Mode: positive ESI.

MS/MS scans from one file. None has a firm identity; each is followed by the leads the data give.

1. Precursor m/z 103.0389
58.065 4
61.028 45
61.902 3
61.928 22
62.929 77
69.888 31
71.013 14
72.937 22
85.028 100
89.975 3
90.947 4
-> Best ion formula, uncertain: C4H7O3+. This spectrum alone may not be enough to confirm it.
Chance of each structure for C4H6O3 [M+H]+: Acetoacetic acid, CC(=O)CC(=O)O: 0.28 | Succinic acid semialdehyde, O=CCCC(=O)O: 0.03 | none of these: 0.69
Peaks: 61.028 C2H5O2+ (loss of C2H2O) | 71.013 C3H3O2+ (loss of CH4O) | 85.028 C4H5O2+ (loss of H2O)

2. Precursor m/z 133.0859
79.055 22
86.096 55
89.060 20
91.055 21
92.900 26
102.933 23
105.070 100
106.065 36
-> Mass differences fit 3 H2O to 79.055. By mass alone: 89.060 C4H9O2+. Commonly read as 89.060 (polyethylene glycol unit), though other structures fit. Formula: undetermined. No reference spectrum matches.

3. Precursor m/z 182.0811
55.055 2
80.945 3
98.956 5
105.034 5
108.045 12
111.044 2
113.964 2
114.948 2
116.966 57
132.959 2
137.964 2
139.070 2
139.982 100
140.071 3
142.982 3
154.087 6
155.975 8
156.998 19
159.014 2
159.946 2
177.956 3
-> By mass alone: 154.087 C8H12NO2+, 108.045 C6H6NO+. Formula: undetermined. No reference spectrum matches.

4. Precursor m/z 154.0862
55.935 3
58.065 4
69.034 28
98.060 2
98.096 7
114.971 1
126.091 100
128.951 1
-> Likely Levetiracetam acid, CCC(C(=O)O)N1CCCC1=O (C8H13NO3, [M+H-H2O]+).
Chance of each structure for C8H13NO3 [M+H-H2O]+: Levetiracetam acid, CCC(C(=O)O)N1CCCC1=O: 0.88 | 1-(2-oxopyrrolidin-1-yl)propyl formate, CCC(OC=O)N1CCCC1=O: 0.04 | none of these: 0.08
Peaks: 58.065 C3H8N+ (loss of C5H4O2) | 69.034 C4H5O+ (loss of C4H7NO) | 98.096 C6H12N+ (loss of C2O2) | 126.091 C7H12NO+ (loss of CO)

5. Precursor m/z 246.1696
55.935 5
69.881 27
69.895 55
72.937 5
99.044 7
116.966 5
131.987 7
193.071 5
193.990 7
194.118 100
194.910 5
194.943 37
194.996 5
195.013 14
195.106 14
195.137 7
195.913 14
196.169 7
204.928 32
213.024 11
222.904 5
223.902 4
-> Best ion formula, uncertain: C12H24NO4+. Much of the strong signal is not assigned to this ion.

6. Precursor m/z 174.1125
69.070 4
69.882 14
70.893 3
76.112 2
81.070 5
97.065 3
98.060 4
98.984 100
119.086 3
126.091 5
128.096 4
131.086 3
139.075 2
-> Best ion formula, uncertain: C8H16NO3+. Much of the strong signal is not assigned to this ion.

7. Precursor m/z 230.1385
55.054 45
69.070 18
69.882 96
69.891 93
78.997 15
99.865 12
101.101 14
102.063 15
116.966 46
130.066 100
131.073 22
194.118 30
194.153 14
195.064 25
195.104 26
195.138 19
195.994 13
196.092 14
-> Composition C11H20NO4+; not identified further. Much of the strong signal is not assigned to this ion.

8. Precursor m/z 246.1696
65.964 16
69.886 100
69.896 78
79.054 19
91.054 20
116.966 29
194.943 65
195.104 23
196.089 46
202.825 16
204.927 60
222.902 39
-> Formula: undetermined. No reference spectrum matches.

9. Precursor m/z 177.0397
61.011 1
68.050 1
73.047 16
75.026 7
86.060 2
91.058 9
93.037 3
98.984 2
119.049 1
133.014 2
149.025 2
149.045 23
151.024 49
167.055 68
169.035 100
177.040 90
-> Likely siloxane background ion.

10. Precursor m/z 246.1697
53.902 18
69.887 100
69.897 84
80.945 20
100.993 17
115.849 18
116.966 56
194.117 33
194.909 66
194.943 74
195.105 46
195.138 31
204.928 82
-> Best ion formula, uncertain: C12H24NO4+. Much of the strong signal is not assigned to this ion.
